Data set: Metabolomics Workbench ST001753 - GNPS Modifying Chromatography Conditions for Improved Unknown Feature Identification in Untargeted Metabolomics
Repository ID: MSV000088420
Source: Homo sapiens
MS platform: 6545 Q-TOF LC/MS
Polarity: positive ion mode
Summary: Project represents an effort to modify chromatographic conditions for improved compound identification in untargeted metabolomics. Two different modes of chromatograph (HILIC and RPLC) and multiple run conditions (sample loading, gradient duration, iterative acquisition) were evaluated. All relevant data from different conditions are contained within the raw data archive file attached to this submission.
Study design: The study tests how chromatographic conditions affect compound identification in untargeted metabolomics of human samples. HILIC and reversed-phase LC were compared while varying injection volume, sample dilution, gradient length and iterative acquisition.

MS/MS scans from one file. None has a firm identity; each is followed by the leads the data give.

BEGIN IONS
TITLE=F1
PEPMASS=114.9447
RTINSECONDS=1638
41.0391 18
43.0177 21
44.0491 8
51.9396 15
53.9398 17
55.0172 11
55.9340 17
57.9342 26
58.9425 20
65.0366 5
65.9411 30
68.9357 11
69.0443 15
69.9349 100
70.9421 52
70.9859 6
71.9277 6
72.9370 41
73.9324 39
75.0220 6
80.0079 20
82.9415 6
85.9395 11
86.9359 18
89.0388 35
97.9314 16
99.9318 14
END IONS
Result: Reads as inorganic or metal-containing ion. (p = 0.80)

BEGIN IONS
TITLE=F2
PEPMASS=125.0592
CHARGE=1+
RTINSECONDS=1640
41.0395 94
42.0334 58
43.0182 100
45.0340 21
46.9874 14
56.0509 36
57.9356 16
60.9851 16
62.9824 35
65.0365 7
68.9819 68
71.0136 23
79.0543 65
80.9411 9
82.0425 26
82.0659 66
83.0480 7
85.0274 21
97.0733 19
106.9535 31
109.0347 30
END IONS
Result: Ion C7H9O2+, likely [M+H]+ of C7H8O2; structure open. Much of the strong signal is not assigned to this ion.

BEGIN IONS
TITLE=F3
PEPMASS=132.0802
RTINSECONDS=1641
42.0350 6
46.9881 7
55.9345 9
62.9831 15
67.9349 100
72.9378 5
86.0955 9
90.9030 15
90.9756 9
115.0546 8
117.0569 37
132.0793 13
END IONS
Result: Ion formula probably C9H10N+. Much of the strong signal is not assigned to this ion.

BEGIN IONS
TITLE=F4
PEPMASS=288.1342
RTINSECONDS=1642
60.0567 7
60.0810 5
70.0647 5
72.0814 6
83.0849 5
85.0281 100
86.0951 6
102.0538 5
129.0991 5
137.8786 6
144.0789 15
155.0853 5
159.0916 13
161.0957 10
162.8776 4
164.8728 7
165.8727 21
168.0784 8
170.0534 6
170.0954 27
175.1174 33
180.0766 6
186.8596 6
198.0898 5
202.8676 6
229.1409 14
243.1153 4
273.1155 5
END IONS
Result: Precursor loses C5H7NO3 to 159.0916. Fragments with one fitting formula: 102.0538 C4H8NO2+, 86.0951 C5H12N+, 85.0281 C4H5O2+, 83.0849 C6H11+, 72.0814 C4H10N+. Often a marker: 85.0281 (the acylcarnitine marker); isomers are possible. No formula scored well. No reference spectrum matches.

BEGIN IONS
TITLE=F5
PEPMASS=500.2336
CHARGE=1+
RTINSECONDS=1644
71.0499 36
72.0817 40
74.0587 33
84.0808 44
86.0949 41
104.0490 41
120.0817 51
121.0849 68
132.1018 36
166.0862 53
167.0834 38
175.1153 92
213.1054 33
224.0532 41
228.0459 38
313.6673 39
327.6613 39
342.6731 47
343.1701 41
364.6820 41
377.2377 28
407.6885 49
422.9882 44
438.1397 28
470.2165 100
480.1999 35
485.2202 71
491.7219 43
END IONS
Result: Fragments with one fitting formula: 121.0849 C5H13O3+, 120.0817 C8H10N+, 104.0490 C7H6N+, 84.0808 C5H10N+, 72.0817 C4H10N+, 71.0499 C4H7O+. Often a marker: 120.0817 (phenylalanine immonium), 84.0808 (lysine or pipecolate immonium); isomers are possible. No formula scored well. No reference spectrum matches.

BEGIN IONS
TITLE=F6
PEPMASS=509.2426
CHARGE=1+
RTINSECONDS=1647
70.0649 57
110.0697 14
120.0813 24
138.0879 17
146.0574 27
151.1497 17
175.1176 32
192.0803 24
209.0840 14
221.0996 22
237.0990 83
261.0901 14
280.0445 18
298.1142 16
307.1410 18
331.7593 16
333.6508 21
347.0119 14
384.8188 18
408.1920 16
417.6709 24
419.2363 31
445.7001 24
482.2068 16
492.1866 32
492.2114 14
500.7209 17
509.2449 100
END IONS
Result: Fragments with one fitting formula: 120.0813 C8H10N+, 70.0649 C4H8N+. Often a marker: 120.0813 (phenylalanine immonium), 70.0649 (proline immonium); isomers are possible. No formula scored well. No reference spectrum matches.

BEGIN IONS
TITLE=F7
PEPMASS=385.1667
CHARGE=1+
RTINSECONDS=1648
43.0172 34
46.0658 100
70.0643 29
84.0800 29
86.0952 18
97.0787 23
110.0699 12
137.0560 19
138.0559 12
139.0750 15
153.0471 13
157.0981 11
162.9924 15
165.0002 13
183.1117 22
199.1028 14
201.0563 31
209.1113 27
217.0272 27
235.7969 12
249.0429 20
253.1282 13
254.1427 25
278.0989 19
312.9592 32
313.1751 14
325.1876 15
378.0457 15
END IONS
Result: Fragments with one fitting formula: 138.0559 C7H8NO2+, 86.0952 C5H12N+, 84.0800 C5H10N+, 70.0643 C4H8N+, 46.0658 C2H8N+, 43.0172 C2H3O+. Often a marker: 86.0952 (leucine or isoleucine immonium), 84.0800 (lysine or pipecolate immonium), 70.0643 (proline immonium); isomers are possible. No formula scored well. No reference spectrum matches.

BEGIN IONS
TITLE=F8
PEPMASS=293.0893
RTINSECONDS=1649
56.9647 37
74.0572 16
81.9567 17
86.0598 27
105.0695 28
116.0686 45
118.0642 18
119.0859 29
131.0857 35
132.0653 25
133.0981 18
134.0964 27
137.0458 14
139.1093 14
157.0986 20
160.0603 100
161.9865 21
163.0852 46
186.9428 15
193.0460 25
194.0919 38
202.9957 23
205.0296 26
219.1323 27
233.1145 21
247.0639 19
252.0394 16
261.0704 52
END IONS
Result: Fragments with one fitting formula: 134.0964 C9H12N+, 132.0653 C5H10NO3+, 131.0857 C10H11+, 119.0859 C9H11+, 105.0695 C8H9+, 86.0598 C4H8NO+. No formula scored well. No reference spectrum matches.

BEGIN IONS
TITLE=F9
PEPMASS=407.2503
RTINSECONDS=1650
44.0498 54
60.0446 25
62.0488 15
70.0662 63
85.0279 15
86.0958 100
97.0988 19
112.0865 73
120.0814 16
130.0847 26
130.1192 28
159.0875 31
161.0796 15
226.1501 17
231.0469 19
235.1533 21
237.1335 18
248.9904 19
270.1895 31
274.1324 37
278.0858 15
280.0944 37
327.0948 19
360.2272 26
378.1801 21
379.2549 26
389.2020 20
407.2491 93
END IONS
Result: Precursor loses CO to 379.2549. Fragments with one fitting formula: 120.0814 C8H10N+, 86.0958 C5H12N+, 85.0279 C4H5O2+, 70.0662 C4H8N+, 60.0446 C2H6NO+, 44.0498 C2H6N+. Often a marker: 120.0814 (phenylalanine immonium), 86.0958 (leucine or isoleucine immonium), 70.0662 (proline immonium); isomers are possible. No formula scored well. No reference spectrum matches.

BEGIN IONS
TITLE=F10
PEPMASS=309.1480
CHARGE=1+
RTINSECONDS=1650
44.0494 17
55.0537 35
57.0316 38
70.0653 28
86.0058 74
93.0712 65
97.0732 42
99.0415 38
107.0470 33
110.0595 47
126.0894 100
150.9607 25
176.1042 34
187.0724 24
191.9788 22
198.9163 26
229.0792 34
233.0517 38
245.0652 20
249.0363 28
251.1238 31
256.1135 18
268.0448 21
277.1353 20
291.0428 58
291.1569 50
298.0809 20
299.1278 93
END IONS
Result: Fragments with one fitting formula: 70.0653 C4H8N+, 55.0537 C4H7+, 44.0494 C2H6N+. Often a marker: 70.0653 (proline immonium); isomers are possible. No formula scored well. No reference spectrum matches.

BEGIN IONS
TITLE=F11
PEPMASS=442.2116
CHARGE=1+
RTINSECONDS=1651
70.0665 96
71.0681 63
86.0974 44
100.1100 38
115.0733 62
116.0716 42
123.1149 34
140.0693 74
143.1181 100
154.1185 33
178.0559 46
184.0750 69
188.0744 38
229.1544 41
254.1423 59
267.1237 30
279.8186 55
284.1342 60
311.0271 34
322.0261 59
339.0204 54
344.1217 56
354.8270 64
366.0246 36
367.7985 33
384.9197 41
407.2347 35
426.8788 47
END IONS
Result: Fragments with one fitting formula: 116.0716 C5H10NO2+, 86.0974 C5H12N+. No formula scored well. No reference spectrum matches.

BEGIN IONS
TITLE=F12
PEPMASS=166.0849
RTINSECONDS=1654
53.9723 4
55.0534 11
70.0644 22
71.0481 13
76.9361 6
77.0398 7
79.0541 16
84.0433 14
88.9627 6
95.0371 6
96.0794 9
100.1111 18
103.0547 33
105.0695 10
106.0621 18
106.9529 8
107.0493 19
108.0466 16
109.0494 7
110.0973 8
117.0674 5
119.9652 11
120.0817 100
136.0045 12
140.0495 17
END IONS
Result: Fragments with one fitting formula: 110.0973 C7H12N+, 105.0695 C8H9+, 103.0547 C8H7+, 100.1111 C6H14N+, 79.0541 C6H7+, 70.0644 C4H8N+, 55.0534 C4H7+. Often a marker: 70.0644 (proline immonium); isomers are possible. No formula scored well. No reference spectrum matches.

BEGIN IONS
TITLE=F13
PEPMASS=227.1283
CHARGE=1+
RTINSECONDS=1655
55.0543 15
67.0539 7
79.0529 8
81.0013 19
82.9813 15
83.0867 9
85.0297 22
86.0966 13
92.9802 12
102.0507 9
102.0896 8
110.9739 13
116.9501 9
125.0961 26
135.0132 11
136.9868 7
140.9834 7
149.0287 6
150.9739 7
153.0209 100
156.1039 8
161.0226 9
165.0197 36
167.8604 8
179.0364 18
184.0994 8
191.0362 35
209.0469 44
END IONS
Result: Fragments with one fitting formula: 86.0966 C5H12N+, 67.0539 C5H7+, 55.0543 C4H7+. No formula scored well. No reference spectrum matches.

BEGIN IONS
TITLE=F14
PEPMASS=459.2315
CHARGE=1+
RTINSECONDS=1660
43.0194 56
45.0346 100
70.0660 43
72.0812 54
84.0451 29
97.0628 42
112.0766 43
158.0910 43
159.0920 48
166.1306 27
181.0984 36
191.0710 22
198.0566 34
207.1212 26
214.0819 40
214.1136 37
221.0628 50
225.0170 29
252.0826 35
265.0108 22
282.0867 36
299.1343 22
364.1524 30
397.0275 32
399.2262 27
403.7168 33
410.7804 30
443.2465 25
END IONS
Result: Fragments with one fitting formula: 112.0766 C6H10NO+, 84.0451 C4H6NO+, 72.0812 C4H10N+, 70.0660 C4H8N+, 45.0346 C2H5O+. Often a marker: 84.0451 (glutamate or glutamine fragment), 70.0660 (proline immonium); isomers are possible. No formula scored well. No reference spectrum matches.

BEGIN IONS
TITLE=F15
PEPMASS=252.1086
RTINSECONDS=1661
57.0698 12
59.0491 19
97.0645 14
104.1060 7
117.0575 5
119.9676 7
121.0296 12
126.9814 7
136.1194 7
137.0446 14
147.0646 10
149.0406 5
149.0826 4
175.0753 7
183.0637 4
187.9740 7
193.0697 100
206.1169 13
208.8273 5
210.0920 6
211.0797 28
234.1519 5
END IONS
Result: Fragments with one fitting formula: 104.1060 C5H14NO+, 59.0491 C3H7O+, 57.0698 C4H9+. No formula scored well. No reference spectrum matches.

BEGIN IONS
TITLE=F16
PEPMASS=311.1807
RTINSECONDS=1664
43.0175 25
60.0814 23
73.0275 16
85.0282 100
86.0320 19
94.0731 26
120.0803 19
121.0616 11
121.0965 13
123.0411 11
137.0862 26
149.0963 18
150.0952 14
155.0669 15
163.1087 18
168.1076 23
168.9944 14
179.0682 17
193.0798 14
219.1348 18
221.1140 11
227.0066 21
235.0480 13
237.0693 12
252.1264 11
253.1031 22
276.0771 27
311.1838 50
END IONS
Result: Fragments with one fitting formula: 121.0965 C4H13N2O2+, 120.0803 C8H10N+, 85.0282 C4H5O2+, 73.0275 C3H5O2+, 60.0814 C3H10N+, 43.0175 C2H3O+. Often a marker: 120.0803 (phenylalanine immonium), 85.0282 (the acylcarnitine marker); isomers are possible. No formula scored well. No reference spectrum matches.

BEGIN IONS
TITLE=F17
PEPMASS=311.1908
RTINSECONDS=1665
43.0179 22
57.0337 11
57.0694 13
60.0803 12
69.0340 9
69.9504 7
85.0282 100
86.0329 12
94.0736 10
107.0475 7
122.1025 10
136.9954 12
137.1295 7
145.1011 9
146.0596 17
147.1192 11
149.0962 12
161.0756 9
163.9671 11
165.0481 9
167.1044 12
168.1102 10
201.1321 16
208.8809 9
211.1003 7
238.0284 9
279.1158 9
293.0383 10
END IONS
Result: Fragments with one fitting formula: 85.0282 C4H5O2+, 69.0340 C4H5O+, 60.0803 C3H10N+, 57.0694 C4H9+, 57.0337 C3H5O+, 43.0179 C2H3O+. Often a marker: 85.0282 (the acylcarnitine marker); isomers are possible. No formula scored well. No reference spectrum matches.

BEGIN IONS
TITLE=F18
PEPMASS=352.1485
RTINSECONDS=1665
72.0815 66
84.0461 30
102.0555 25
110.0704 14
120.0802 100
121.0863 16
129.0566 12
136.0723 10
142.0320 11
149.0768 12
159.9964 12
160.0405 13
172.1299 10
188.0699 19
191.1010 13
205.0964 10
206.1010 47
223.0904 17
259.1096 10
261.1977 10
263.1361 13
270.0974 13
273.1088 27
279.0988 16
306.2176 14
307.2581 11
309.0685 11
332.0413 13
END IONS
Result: Fragments with one fitting formula: 120.0802 C8H10N+, 102.0555 C4H8NO2+, 72.0815 C4H10N+. Often a marker: 120.0802 (phenylalanine immonium); isomers are possible. No formula scored well. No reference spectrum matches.

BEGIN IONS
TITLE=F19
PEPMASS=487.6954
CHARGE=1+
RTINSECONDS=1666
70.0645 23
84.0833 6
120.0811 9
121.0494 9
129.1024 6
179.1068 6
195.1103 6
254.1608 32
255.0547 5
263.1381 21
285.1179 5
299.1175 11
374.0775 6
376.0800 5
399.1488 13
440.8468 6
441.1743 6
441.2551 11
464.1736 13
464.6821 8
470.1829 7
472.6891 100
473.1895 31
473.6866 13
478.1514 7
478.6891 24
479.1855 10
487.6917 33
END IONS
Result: Fragments with one fitting formula: 120.0811 C8H10N+, 70.0645 C4H8N+. Often a marker: 70.0645 (proline immonium); isomers are possible. No formula scored well. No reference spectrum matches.
